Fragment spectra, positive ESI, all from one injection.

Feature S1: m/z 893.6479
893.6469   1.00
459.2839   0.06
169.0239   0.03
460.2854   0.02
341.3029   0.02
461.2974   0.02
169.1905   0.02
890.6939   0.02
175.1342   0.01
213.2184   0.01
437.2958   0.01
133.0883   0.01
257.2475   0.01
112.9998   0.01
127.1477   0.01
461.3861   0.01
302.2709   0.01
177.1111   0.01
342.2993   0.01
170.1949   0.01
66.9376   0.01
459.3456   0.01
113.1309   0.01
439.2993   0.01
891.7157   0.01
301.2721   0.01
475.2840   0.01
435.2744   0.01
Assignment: Low-mass fragments fit 169.0239 C6H5N2O4+, 127.1477 C9H19+. Observed at 749 s.

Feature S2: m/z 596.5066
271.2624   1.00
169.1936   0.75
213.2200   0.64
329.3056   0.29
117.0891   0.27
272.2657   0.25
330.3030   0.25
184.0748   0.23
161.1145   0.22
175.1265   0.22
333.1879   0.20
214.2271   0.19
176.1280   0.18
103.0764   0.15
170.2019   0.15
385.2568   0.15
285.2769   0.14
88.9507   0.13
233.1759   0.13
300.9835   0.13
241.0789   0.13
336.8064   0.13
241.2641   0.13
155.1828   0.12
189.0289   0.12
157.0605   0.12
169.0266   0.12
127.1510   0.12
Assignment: Low-mass fragments fit 103.0764 C5H11O2+. Observed at 750 s.

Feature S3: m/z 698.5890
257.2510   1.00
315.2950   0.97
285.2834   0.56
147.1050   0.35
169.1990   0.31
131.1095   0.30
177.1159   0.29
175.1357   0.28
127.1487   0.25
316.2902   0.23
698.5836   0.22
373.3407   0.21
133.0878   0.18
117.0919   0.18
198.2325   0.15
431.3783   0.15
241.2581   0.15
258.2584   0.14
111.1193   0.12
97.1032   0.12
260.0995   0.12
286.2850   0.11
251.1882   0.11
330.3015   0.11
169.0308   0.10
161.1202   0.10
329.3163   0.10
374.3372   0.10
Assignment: Low-mass fragments fit 127.1487 C9H19+. Observed at 753 s.

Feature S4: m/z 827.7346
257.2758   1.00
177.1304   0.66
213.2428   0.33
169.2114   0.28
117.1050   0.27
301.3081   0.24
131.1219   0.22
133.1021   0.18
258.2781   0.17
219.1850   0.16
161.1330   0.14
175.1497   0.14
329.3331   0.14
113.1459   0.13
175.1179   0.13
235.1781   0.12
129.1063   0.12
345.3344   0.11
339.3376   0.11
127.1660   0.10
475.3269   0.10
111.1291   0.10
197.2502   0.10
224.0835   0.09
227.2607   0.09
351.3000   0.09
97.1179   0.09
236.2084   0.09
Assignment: Low-mass fragments fit 161.1330 C12H17+, 133.1021 C10H13+. Observed at 757 s.

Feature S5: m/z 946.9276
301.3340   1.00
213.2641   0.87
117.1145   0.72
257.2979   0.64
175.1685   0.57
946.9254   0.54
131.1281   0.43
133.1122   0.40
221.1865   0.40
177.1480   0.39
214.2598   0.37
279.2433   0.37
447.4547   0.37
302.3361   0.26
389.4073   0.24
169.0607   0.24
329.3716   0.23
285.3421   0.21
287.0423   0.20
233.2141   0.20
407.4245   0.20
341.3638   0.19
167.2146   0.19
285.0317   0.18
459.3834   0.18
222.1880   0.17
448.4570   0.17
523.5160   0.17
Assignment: Low-mass fragments fit 131.1281 C5H15N4+, 117.1145 C4H13N4+. Observed at 763 s.

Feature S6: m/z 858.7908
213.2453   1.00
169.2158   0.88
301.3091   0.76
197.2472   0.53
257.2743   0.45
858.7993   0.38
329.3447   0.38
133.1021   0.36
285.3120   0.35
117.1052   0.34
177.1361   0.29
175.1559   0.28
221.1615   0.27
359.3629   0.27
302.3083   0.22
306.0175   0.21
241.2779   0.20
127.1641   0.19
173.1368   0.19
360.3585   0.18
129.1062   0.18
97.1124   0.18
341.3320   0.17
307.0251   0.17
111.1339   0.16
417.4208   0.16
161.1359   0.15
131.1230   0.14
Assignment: Low-mass fragments fit 133.1021 C10H13+. Observed at 774 s.

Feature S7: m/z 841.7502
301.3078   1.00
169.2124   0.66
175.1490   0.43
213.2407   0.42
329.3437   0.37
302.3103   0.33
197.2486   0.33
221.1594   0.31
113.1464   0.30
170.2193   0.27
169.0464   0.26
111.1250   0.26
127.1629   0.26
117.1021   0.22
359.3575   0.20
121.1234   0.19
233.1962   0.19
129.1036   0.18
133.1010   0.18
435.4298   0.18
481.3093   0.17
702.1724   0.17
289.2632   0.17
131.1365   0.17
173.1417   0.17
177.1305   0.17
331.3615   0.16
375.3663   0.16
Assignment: Low-mass fragments fit 133.1010 C10H13+, 117.1021 C5H13N2O+. Observed at 775 s.

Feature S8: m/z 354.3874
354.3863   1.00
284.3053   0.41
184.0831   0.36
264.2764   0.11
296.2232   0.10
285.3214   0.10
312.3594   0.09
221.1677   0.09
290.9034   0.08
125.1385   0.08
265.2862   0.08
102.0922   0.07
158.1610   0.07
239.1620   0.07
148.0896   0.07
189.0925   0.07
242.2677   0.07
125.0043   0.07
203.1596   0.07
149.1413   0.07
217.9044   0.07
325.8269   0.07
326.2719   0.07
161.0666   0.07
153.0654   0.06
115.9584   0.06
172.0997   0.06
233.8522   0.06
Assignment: Low-mass fragments fit 149.1413 C5H17N4O+, 102.0922 C5H12NO+. Observed at 786 s.

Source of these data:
Sample origin: Homo sapiens
Mass spectrometer: maXis
Preparation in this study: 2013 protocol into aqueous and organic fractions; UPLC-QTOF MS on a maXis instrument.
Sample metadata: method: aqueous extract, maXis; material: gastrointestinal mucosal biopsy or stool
Title: Human dataset
MassIVE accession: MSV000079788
